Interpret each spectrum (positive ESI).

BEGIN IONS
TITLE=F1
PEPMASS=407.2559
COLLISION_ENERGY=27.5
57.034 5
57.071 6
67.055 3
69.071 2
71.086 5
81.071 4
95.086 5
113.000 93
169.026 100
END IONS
C20H40O6P+; most likely C20H39O6P as [M+H]+. No structure assigned. Likely class: Glycerophospholipids.
Structure candidates, most likely first: CCCCCCCCCCCCCCCC(=O)OCC1COP(=O)(OC)O1 as [M+H]+ (in silico) 16% | CCCCCCCCCCCCCCCC(=O)OCC(O)COP(=O)(O)OC as [M+H-H2O]+ 9% | none of these 75%
Annotated peaks: m/z 57.034 C3H5O+ | m/z 57.071 C4H9+ | m/z 71.086 C5H11+ | m/z 95.086 C7H11+ | m/z 113.000 CH6O4P+ | m/z 169.026 C4H10O5P+

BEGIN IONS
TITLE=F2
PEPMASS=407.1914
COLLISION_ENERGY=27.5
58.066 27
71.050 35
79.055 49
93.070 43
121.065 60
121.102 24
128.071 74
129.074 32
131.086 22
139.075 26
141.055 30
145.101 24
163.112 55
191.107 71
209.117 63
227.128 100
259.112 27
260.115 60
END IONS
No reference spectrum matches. No formula scored well. Mass differences fit C6H12O6 to 227.128. By mass alone: 163.112 C11H15O+, 145.101 C11H13+, 141.055 C7H9O3+, 131.086 C10H11+, 128.071 C6H10NO2+, 121.102 C9H13+, 121.065 C8H9O+, 93.070 C7H9+, 79.055 C6H7+.

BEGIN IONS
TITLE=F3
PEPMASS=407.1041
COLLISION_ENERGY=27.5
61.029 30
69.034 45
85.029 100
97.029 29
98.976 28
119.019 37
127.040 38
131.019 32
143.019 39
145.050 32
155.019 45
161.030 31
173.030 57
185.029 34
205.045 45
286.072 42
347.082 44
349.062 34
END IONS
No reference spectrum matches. No formula scored well. By mass alone: 145.050 C6H9O4+, 127.040 C6H7O3+, 97.029 C5H5O2+, 85.029 C4H5O2+.

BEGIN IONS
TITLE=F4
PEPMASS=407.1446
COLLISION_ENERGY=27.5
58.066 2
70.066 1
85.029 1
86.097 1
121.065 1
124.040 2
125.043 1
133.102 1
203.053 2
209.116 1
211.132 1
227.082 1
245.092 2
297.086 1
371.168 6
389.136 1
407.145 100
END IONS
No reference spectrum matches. No formula scored well. Mass differences fit HCl to 371.168, C6H10O5 to 245.092. By mass alone: 133.102 C10H13+, 124.040 C6H6NO2+, 121.065 C8H9O+, 86.097 C5H12N+, 85.029 C4H5O2+.

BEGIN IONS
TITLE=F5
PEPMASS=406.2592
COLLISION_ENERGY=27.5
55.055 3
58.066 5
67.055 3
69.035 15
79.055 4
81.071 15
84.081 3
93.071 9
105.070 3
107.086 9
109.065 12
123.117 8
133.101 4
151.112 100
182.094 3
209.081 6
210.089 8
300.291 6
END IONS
Tentative composition C23H36NO5+.
Annotated peaks: m/z 58.066 C3H8N+ | m/z 69.035 C4H5O+ | m/z 79.055 C6H7+ | m/z 81.071 C6H9+ | m/z 93.071 C7H9+ | m/z 107.086 C8H11+ | m/z 109.065 C7H9O+ | m/z 123.117 C9H15+ | m/z 133.101 C10H13+ | m/z 151.112 C10H15O+ | m/z 209.081 C11H13O4+

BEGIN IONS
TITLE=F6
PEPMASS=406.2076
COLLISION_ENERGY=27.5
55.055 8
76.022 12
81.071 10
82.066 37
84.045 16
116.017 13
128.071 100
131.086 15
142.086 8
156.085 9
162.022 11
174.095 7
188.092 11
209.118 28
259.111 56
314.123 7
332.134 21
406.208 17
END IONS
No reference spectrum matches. No formula scored well. By mass alone: 142.086 C7H12NO2+, 131.086 C10H11+, 128.071 C6H10NO2+, 84.045 C4H6NO+, 82.066 C5H8N+.

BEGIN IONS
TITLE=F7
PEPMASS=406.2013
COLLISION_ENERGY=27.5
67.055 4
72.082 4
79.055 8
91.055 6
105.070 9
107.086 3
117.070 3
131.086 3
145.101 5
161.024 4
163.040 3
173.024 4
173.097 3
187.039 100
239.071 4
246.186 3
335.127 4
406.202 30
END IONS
Tentative composition C25H28NO4+.
Annotated peaks: m/z 79.055 C6H7+ | m/z 91.055 C7H7+ | m/z 105.070 C8H9+ | m/z 145.101 C11H13+ | m/z 187.039 C11H7O3+ | m/z 406.202 C25H28NO4+ precursor

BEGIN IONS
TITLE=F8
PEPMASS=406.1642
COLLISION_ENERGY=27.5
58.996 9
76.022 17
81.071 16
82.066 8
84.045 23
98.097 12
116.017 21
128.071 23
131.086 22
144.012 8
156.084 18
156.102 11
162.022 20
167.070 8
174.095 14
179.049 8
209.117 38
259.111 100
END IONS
C16H28N3O7S+; most likely C16H27N3O7S as [M+H]+. No structure assigned. Likely class: Carboxylic acids and derivatives.
Structure candidates for C16H27N3O7S [M+H]+, most likely first: CCCC(CC=O)SCC(NC(=O)CCC(N)C(=O)O)C(=O)NCC(=O)O 30% | none of these 70%
Annotated peaks: m/z 58.996 C2H3S+ | m/z 76.022 C2H6NS+ | m/z 81.071 C6H9+ | m/z 82.066 C5H8N+ | m/z 84.045 C4H6NO+ | m/z 98.097 C6H12N+ | m/z 116.017 C4H6NOS+ | m/z 128.071 C6H10NO2+ | m/z 131.086 C10H11+ | m/z 144.012 C5H6NO2S+ | m/z 156.084 C8H14NS+ | m/z 156.102 C8H14NO2+ | m/z 162.022 C5H8NO3S+ | m/z 167.070 C9H11O3+ | m/z 174.095 C8H16NOS+ | m/z 179.049 C5H11N2O3S+ | m/z 209.117 C12H17O3+ | m/z 259.111 C11H19N2O3S+

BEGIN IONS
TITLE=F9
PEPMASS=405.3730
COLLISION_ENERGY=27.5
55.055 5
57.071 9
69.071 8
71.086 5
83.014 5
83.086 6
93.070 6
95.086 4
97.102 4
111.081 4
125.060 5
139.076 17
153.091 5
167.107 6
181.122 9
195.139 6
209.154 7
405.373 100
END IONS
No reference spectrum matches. No formula scored well. By mass alone: 125.060 C7H9O2+, 111.081 C7H11O+, 97.102 C7H13+, 95.086 C7H11+, 93.070 C7H9+, 83.086 C6H11+.

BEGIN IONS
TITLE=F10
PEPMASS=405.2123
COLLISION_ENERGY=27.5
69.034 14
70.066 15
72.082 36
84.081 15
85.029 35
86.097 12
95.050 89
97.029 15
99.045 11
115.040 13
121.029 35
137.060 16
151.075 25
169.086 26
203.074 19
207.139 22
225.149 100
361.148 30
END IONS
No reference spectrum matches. No formula scored well. Mass differences fit C6H12O6 to 225.149. By mass alone: 115.040 C5H7O3+, 99.045 C5H7O2+, 97.029 C5H5O2+, 95.050 C6H7O+, 86.097 C5H12N+, 85.029 C4H5O2+, 84.081 C5H10N+.

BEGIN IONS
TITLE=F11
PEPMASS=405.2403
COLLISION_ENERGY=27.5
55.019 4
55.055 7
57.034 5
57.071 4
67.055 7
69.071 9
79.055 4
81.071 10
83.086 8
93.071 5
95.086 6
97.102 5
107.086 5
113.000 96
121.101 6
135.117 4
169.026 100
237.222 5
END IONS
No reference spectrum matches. Candidate ion formulas, none certain: C20H38O6P+ (score 0.35, explains 77%). By mass alone: 121.101 C9H13+, 97.102 C7H13+, 95.086 C7H11+, 83.086 C6H11+, 81.071 C6H9+.

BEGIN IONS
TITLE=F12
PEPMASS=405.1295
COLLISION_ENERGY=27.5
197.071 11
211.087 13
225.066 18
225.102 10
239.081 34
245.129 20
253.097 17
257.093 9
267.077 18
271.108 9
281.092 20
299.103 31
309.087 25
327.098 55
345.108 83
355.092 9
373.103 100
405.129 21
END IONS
C19H21N2O8+; most likely C19H20N2O8 as [M+H]+. No structure assigned.
Annotated peaks: m/z 197.071 C12H9N2O+ | m/z 211.087 C13H11N2O+ | m/z 225.066 C13H9N2O2+ | m/z 239.081 C14H11N2O2+ | m/z 245.129 C14H17N2O2+ | m/z 253.097 C15H13N2O2+ | m/z 257.093 C14H13N2O3+ | m/z 267.077 C15H11N2O3+ | m/z 271.108 C15H15N2O3+ | m/z 281.092 C16H13N2O3+ | m/z 299.103 C16H15N2O4+ | m/z 309.087 C17H13N2O4+ (C2H8O4 lost) | m/z 327.098 C17H15N2O5+ (C2H6O3 lost) | m/z 345.108 C17H17N2O6+ (C2H4O2 lost) | m/z 373.103 C18H17N2O7+ (CH4O lost) | m/z 405.129 C19H21N2O8+ precursor

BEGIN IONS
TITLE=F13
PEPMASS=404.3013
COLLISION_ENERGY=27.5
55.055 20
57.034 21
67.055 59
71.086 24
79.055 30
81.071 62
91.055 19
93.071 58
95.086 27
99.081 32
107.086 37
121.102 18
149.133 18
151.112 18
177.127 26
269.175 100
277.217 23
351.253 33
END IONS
C21H42NO6+; most likely C21H38O6 as [M+NH4]+. No structure assigned.
Annotated peaks: m/z 55.055 C4H7+ | m/z 57.034 C3H5O+ | m/z 67.055 C5H7+ | m/z 71.086 C5H11+ | m/z 79.055 C6H7+ | m/z 81.071 C6H9+ | m/z 91.055 C7H7+ | m/z 93.071 C7H9+ | m/z 95.086 C7H11+ | m/z 99.081 C6H11O+ | m/z 107.086 C8H11+ | m/z 121.102 C9H13+ | m/z 149.133 C11H17+ | m/z 151.112 C10H15O+ | m/z 177.127 C12H17O+ | m/z 277.217 C18H29O2+ | m/z 351.253 C21H35O4+ (2 H2O + NH3 lost)

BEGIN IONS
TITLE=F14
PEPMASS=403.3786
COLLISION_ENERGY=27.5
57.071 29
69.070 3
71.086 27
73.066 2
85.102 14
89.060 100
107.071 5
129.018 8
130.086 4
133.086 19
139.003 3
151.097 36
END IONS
[M+H]+ of C24H50O4; probably 2-[2-(2-octadecoxyethoxy)ethoxy]ethanol, CCCCCCCCCCCCCCCCCCOCCOCCOCCO or a near isomer. Likely class: Organooxygen compounds.
Structure candidates for C24H50O4 [M+H]+, most likely first: 2-[2-(2-octadecoxyethoxy)ethoxy]ethanol, CCCCCCCCCCCCCCCCCCOCCOCCOCCO 72% | none of these 28%
Annotated peaks: m/z 57.071 C4H9+ | m/z 71.086 C5H11+ | m/z 85.102 C6H13+ | m/z 107.071 C4H11O3+ | m/z 151.097 C6H15O4+

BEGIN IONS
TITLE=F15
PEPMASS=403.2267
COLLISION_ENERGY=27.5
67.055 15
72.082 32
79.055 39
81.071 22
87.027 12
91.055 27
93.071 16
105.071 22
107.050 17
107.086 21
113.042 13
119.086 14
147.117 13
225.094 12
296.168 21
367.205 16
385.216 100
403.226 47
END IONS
Tentative composition C19H35N2O5S+.
Annotated peaks: m/z 67.055 C5H7+ | m/z 72.082 C4H10N+ | m/z 79.055 C6H7+ | m/z 81.071 C6H9+ | m/z 87.027 C4H7S+ | m/z 91.055 C7H7+ | m/z 93.071 C7H9+ | m/z 105.071 C8H9+ | m/z 107.050 C7H7O+ | m/z 107.086 C8H11+ | m/z 113.042 C6H9S+ | m/z 119.086 C9H11+ | m/z 147.117 C11H15+ | m/z 296.168 C16H26NO2S+ | m/z 367.205 C19H31N2O3S+ (2 H2O lost) | m/z 385.216 C19H33N2O4S+ (H2O lost) | m/z 403.226 C19H35N2O5S+ precursor

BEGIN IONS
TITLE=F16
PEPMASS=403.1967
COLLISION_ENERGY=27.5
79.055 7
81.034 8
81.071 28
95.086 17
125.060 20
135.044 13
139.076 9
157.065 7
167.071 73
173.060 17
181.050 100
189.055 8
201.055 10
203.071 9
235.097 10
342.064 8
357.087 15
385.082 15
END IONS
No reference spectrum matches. Candidate ion formulas, none certain: C19H31O9+ (score 0.85, explains 83%). The first would be C19H30O9 as [M+H]+. If C19H31O9+: peaks explained: 203.071 C12H11O3+, 201.055 C12H9O3+, 189.055 C11H9O3+, 181.050 C9H9O4+, 173.060 C11H9O2+, 167.071 C9H11O3+, 157.065 C11H9O+, 139.076 C8H11O2+, 135.044 C8H7O2+, 125.060 C7H9O2+, 95.086 C7H11+, 81.071 C6H9+, 81.034 C5H5O+, 79.055 C6H7+.

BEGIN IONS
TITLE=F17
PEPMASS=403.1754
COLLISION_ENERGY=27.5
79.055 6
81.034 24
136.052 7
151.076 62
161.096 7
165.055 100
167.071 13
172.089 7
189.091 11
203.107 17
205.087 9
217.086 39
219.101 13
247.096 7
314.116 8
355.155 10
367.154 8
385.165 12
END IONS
[M+H]+ of C22H26O7; a weak lead is Magnone a, COc1ccc(C(=O)C2COC(c3ccc(OC)c(OC)c3)C2CO)cc1OC or something close to it. Likely class: Furanoid lignans.
Structure candidates for C22H26O7 [M+H]+, most likely first: Magnone a, COc1ccc(C(=O)C2COC(c3ccc(OC)c(OC)c3)C2CO)cc1OC 33% | none of these 67%
Annotated peaks: m/z 79.055 C6H7+ | m/z 81.034 C5H5O+ | m/z 151.076 C9H11O2+ | m/z 161.096 C11H13O+ | m/z 165.055 C9H9O3+ | m/z 167.071 C9H11O3+ | m/z 189.091 C12H13O2+ | m/z 203.107 C13H15O2+ | m/z 205.087 C12H13O3+ | m/z 217.086 C13H13O3+ | m/z 219.101 C13H15O3+ | m/z 355.155 C21H23O5+ (CH4O2 lost) | m/z 367.154 C22H23O5+ (2 H2O lost) | m/z 385.165 C22H25O6+ (H2O lost)

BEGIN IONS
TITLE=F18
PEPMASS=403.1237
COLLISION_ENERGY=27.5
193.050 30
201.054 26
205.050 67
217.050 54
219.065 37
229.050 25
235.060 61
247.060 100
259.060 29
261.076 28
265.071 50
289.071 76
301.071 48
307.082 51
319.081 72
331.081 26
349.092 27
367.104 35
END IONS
C17H23O11+; most likely C17H22O11 as [M+H]+. No structure assigned.
Structure candidates for C17H22O11 [M+H]+, most likely first: COc1c(O)c(C2OC(CO)C(O)C(O)C2O)c(O)c2c1CC(C)(O)OC2=O (in silico) 10% | CC(=O)c1c(O)cc(O)c(C2OC3OC(CO)C(O)C(O)C3OC2CO)c1O 5% | none of these 85%
Annotated peaks: m/z 193.050 C10H9O4+ | m/z 201.054 C12H9O3+ | m/z 205.050 C11H9O4+ | m/z 217.050 C12H9O4+ | m/z 219.065 C12H11O4+ | m/z 235.060 C12H11O5+ | m/z 259.060 C14H11O5+ | m/z 261.076 C14H13O5+ | m/z 265.071 C13H13O6+ | m/z 289.071 C15H13O6+ | m/z 301.071 C16H13O6+ | m/z 307.082 C15H15O7+ (C2H8O4 lost) | m/z 319.081 C16H15O7+ (CH8O4 lost) | m/z 349.092 C17H17O8+ (3 H2O lost) | m/z 367.104 C17H19O9+ (2 H2O lost)

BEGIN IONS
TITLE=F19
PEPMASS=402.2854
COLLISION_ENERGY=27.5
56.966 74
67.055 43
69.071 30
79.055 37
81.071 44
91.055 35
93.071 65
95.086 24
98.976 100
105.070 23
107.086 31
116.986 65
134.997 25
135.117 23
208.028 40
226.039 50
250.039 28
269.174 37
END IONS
C21H40NO6+; most likely C21H36O6 as [M+NH4]+. No structure assigned.
Annotated peaks: m/z 67.055 C5H7+ | m/z 69.071 C5H9+ | m/z 79.055 C6H7+ | m/z 81.071 C6H9+ | m/z 91.055 C7H7+ | m/z 93.071 C7H9+ | m/z 95.086 C7H11+ | m/z 105.070 C8H9+ | m/z 107.086 C8H11+ | m/z 135.117 C10H15+ | m/z 269.174 C15H25O4+

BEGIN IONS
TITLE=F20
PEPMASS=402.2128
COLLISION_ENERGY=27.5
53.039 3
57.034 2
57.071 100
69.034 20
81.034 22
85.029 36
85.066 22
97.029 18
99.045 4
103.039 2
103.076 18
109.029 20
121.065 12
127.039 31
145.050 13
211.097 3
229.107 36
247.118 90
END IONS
Tentative composition C19H32NO8+.
Annotated peaks: m/z 57.071 C4H9+ | m/z 69.034 C4H5O+ | m/z 81.034 C5H5O+ | m/z 85.029 C4H5O2+ | m/z 85.066 C5H9O+ | m/z 97.029 C5H5O2+ | m/z 103.076 C5H11O2+ | m/z 109.029 C6H5O2+ | m/z 121.065 C8H9O+ | m/z 127.039 C6H7O3+ | m/z 145.050 C6H9O4+ | m/z 229.107 C11H17O5+ | m/z 247.118 C11H19O6+

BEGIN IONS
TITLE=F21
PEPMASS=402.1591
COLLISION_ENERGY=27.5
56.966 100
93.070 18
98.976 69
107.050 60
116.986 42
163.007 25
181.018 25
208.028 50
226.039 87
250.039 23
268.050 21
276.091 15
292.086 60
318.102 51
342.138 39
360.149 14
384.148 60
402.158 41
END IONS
Likely calcium adduct ion: CaC18H26N4O4+.

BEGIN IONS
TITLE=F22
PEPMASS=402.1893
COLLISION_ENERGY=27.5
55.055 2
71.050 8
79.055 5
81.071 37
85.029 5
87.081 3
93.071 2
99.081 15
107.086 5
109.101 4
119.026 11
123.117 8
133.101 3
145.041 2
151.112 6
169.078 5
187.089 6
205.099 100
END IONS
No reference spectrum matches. No formula scored well. By mass alone: 151.112 C10H15O+, 123.117 C9H15+, 107.086 C8H11+, 99.081 C6H11O+.

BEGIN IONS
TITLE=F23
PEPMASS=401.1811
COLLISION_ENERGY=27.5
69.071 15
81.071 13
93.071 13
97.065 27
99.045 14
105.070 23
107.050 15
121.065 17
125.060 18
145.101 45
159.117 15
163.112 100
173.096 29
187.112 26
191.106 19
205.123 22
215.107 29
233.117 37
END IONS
C19H29O9+; most likely C19H28O9 as [M+H]+. No structure assigned.
Annotated peaks: m/z 69.071 C5H9+ | m/z 81.071 C6H9+ | m/z 93.071 C7H9+ | m/z 97.065 C6H9O+ | m/z 99.045 C5H7O2+ | m/z 105.070 C8H9+ | m/z 107.050 C7H7O+ | m/z 121.065 C8H9O+ | m/z 125.060 C7H9O2+ | m/z 145.101 C11H13+ | m/z 159.117 C12H15+ | m/z 163.112 C11H15O+ | m/z 173.096 C12H13O+ | m/z 187.112 C13H15O+ | m/z 191.106 C12H15O2+ | m/z 205.123 C13H17O2+ | m/z 215.107 C14H15O2+ | m/z 233.117 C14H17O3+

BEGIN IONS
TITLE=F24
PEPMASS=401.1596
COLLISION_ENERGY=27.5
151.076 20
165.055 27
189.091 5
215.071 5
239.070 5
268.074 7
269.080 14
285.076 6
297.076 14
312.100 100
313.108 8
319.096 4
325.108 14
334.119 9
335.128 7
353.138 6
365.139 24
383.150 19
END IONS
[M+H]+ of C22H24O7; probably COc1ccc(C2OCC3C(c4cc(OC)c5c(c4)OCO5)OCC23)cc1OC or a near isomer. Likely class: Furanoid lignans.
Structure candidates for C22H24O7 [M+H]+, most likely first: COc1ccc(C2OCC3C(c4cc(OC)c5c(c4)OCO5)OCC23)cc1OC 34% | none of these 66%
Annotated peaks: m/z 151.076 C9H11O2+ | m/z 165.055 C9H9O3+ | m/z 189.091 C12H13O2+ | m/z 215.071 C13H11O3+ | m/z 285.076 C16H13O5+ | m/z 297.076 C17H13O5+ | m/z 312.100 C18H16O5+• | m/z 313.108 C18H17O5+ (C4H8O2 lost) | m/z 325.108 C19H17O5+ (C3H8O2 lost) | m/z 335.128 C21H19O4+ (CH6O3 lost) | m/z 365.139 C22H21O5+ (2 H2O lost) | m/z 383.150 C22H23O6+ (H2O lost)

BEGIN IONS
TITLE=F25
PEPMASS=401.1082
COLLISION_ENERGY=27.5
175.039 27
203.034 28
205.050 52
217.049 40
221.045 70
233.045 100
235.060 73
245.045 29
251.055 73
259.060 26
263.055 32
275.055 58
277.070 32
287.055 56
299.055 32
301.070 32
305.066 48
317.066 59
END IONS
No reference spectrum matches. No formula scored well. Mass differences fit C6H12O6 to 221.045.

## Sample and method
Organism listed for the study: Zanthoxylum armatum
MS platform: Q Exactive
Data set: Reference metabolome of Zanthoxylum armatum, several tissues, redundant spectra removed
